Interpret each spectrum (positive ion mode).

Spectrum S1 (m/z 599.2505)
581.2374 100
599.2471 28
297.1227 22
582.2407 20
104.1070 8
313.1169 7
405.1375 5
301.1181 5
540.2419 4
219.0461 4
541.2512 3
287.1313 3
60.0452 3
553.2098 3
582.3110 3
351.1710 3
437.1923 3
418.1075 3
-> Likely formula C33H34N4O7 ([M+H]+, ion C33H35N4O7+). Class: Tetrapyrroles and derivatives.
Peak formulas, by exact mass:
  599.2471 C33H35N4O7+ (precursor)
  581.2374 C33H33N4O6+
  313.1169 C17H17N2O4+
  301.1181 C16H17N2O4+
  297.1227 C17H17N2O3+
  104.1070 C5H14NO+

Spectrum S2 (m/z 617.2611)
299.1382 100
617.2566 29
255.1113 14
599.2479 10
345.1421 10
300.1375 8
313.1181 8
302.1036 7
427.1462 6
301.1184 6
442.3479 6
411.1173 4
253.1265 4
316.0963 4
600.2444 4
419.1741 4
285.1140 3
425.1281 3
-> Best ion formula, uncertain: C33H37N4O8+. Class: Tetrapyrroles and derivatives.
Peak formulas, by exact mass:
  617.2566 C33H37N4O8+ (precursor)
  599.2479 C33H35N4O7+
  427.1462 C22H23N2O7+
  313.1181 C17H17N2O4+
  301.1184 C16H17N2O4+
  299.1382 C17H19N2O3+
  255.1113 C15H15N2O2+

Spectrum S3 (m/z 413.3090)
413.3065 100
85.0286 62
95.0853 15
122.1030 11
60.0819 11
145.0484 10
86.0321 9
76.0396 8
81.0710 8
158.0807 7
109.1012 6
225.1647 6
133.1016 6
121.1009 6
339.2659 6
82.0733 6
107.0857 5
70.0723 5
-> Small ions: 133.1016 C10H13+, 121.1009 C9H13+, 109.1012 C8H13+, 107.0857 C8H11+, 95.0853 C7H11+, 85.0286 C4H5O2+, 76.0396 C2H6NO2+, 60.0819 C3H10N+.

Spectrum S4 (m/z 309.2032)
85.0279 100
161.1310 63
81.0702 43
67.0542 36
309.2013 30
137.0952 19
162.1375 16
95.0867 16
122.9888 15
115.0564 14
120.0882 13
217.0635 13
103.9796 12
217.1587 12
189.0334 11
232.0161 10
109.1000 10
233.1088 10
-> Best ion formula, uncertain: C18H29O4+. The call may need more than this one scan.
Peak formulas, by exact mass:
  217.1587 C15H21O+
  161.1310 C12H17+
  137.0952 C9H13O+
  109.1000 C8H13+
  85.0279 C4H5O2+
  81.0702 C6H9+
  67.0542 C5H7+

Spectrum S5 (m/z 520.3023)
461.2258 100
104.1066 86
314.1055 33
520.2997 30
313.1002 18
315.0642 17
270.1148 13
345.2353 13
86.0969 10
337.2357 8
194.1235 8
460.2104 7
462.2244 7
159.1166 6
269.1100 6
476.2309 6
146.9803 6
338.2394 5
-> Small ions: 159.1166 C12H15+, 104.1066 C5H14NO+, 86.0969 C5H12N+.

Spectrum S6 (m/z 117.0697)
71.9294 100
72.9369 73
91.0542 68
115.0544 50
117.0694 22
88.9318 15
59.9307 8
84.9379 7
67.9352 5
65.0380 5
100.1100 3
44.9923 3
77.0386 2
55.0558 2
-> Small ions: 115.0544 C9H7+, 91.0542 C7H7+, 65.0380 C5H5+.

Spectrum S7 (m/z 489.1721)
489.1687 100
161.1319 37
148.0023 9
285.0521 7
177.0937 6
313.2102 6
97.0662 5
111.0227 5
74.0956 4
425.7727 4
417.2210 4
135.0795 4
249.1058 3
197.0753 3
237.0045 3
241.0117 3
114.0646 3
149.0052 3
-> Small ions: 161.1319 C12H17+, 74.0956 C4H12N+.

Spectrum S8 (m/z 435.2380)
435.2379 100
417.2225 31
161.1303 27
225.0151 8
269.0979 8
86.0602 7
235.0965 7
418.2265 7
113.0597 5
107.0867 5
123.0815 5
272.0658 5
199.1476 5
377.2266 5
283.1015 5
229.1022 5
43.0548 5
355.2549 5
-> Small ions: 86.0602 C4H8NO+, 43.0548 C3H7+.

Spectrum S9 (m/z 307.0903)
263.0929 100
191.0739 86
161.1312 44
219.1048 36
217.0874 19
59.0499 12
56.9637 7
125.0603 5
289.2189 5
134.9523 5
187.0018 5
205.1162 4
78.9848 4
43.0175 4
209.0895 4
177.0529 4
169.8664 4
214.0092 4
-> Small ions: 125.0603 C7H9O2+, 59.0499 C3H7O+.

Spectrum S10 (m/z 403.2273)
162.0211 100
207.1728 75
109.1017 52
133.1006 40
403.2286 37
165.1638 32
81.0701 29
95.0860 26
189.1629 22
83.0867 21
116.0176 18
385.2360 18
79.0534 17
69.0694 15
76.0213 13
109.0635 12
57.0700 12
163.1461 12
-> Small ions: 165.1638 C12H21+, 133.1006 C10H13+, 109.1017 C8H13+, 95.0860 C7H11+, 83.0867 C6H11+, 81.0701 C6H9+, 69.0694 C5H9+, 57.0700 C4H9+.

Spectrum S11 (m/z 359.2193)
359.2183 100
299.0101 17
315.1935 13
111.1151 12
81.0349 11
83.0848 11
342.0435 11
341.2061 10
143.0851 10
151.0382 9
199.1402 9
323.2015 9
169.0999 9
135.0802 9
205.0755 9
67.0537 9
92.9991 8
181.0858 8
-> Best ion formula, uncertain: C22H31O4+.

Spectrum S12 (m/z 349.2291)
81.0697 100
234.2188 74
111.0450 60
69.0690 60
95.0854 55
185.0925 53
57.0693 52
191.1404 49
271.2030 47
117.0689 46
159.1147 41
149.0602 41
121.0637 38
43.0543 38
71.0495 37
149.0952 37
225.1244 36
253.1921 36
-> Small ions: 111.0450 C6H7O2+, 95.0854 C7H11+, 81.0697 C6H9+, 69.0690 C5H9+, 57.0693 C4H9+, 43.0543 C3H7+.

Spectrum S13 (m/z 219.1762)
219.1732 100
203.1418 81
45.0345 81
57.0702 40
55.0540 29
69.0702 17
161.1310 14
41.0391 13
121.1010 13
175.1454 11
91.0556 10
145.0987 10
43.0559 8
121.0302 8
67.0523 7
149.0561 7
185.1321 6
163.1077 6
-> Small ions: 69.0702 C5H9+, 57.0702 C4H9+, 45.0345 C2H5O+, 41.0391 C3H5+.

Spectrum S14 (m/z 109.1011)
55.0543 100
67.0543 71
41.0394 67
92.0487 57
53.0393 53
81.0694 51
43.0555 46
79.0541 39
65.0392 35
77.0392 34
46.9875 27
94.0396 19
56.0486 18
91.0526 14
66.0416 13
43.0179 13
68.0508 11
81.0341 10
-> The ion at 55.0543 would be the monomer if this is a proton-bound dimer. Neutral losses: C2H4 to 81.0694, C3H6 to 67.0543, C4H8 to 53.0393, C5H8 to 41.0394. Small ions: 81.0694 C6H9+, 79.0541 C6H7+, 67.0543 C5H7+, 65.0392 C5H5+, 55.0543 C4H7+, 53.0393 C4H5+, 41.0394 C3H5+.

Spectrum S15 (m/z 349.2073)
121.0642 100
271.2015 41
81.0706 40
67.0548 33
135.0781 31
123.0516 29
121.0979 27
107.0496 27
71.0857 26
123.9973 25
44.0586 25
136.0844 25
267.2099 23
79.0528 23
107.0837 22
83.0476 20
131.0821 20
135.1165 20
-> Small ions: 135.1165 C10H15+, 107.0496 C7H7O+, 81.0706 C6H9+, 71.0857 C5H11+, 67.0548 C5H7+.

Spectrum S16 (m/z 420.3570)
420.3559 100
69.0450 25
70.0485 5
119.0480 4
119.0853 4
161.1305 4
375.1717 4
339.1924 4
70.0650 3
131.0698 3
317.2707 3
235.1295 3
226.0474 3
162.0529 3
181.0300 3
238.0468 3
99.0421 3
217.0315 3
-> Candidate ion formulas, none certain: C25H46N3O2+ (54% of fragment height). If right, neutral C25H45N3O2, [M+H]+. If C25H46N3O2+: main product ions: 119.0853 C9H11+, 119.0480 C8H7O+, 70.0650 C4H8N+, 69.0450 C3H5N2+.

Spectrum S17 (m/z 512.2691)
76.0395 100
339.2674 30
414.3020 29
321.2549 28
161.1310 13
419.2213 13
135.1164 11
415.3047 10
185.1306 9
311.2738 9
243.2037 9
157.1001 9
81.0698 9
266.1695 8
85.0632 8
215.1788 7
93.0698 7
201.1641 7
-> Best ion formula, uncertain: C26H42NO7S+. This scan alone may not settle the call.
Peak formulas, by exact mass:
  419.2213 C24H35O4S+
  414.3020 C26H40NO3+
  339.2674 C24H35O+
  321.2549 C24H33+
  215.1788 C16H23+
  201.1641 C15H21+
  185.1306 C14H17+
  161.1310 C12H17+
  157.1001 C12H13+
  135.1164 C10H15+
  93.0698 C7H9+
  81.0698 C6H9+
  76.0395 C2H6NO2+
Structure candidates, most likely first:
  CC(CCC(=O)NCC(=O)O)C1CCC2C3CC=C4CC(OS(=O)(=O)O)CCC4(C)C3CCC12C as [M+H]+ (0.17)
  CC(CCC(=O)NCC(=O)O)C1CCC2C3C(O)CC4CC(OS(=O)(=O)O)CCC4(C)C3CCC12C as [M+H-H2O]+ (0.03)
  not listed (0.80)

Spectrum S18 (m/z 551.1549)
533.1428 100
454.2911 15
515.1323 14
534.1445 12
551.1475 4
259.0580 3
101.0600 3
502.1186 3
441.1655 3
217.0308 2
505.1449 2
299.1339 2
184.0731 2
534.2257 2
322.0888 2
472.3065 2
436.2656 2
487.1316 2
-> Neutral losses: H2O to 533.1428, 2 H2O to 515.1323. Candidate ion formulas, none certain: C27H28NaO11+ (76% of fragment height).

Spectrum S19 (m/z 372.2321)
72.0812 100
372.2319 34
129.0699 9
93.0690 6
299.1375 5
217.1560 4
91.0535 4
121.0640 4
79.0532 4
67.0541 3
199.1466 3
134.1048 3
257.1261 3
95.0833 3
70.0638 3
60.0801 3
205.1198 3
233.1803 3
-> Likely tamoxifen, CCC(=C(c1ccccc1)c1ccc(OCCN(C)C)cc1)c1ccccc1 (C26H29NO, [M+H]+).
Peak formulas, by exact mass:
  372.2319 C26H30NO+ (precursor)
  129.0699 C10H9+
  93.0690 C7H9+
  72.0812 C4H10N+ (*CCN(C)C)
Structure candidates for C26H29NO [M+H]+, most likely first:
  tamoxifen, CCC(=C(c1ccccc1)c1ccc(OCCN(C)C)cc1)c1ccccc1 (0.75)
  not listed (0.25)

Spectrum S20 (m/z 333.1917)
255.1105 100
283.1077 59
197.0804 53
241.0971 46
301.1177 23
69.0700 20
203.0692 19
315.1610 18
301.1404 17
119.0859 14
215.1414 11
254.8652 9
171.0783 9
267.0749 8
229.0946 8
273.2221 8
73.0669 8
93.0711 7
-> Small ions: 119.0859 C9H11+, 69.0700 C5H9+.

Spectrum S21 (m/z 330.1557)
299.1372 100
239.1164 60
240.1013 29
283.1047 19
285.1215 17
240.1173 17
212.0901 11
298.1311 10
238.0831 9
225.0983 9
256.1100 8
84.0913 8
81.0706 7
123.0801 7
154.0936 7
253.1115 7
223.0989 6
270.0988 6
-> Small ions: 81.0706 C6H9+.

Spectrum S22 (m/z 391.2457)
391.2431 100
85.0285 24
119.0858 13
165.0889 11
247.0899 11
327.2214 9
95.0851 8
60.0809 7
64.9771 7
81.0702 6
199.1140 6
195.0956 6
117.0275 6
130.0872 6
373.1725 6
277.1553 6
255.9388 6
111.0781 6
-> Small ions: 130.0872 C6H12NO2+, 119.0858 C9H11+, 95.0851 C7H11+, 85.0285 C4H5O2+, 81.0702 C6H9+, 60.0809 C3H10N+.

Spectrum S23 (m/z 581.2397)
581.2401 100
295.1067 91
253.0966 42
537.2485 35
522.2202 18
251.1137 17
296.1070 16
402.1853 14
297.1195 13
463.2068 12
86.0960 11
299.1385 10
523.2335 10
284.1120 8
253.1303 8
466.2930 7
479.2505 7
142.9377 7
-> Neutral losses: CO2 to 537.2485. Small ions: 86.0960 C5H12N+.

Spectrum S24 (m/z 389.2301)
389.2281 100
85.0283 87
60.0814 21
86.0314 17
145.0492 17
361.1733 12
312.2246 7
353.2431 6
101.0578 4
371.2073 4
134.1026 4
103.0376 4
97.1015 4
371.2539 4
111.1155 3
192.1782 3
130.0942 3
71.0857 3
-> Small ions: 85.0283 C4H5O2+, 60.0814 C3H10N+.

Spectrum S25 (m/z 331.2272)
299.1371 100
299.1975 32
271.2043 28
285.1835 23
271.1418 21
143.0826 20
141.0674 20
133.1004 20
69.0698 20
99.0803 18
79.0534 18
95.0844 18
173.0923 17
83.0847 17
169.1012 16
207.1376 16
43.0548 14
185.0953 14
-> Best ion formula, uncertain: C21H31O3+.

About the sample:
Organism: Homo sapiens
Instrument: 6545 Q-TOF LC/MS
Study: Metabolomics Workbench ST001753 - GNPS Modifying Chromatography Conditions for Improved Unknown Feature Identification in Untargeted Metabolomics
Keywords: GNPS
Repository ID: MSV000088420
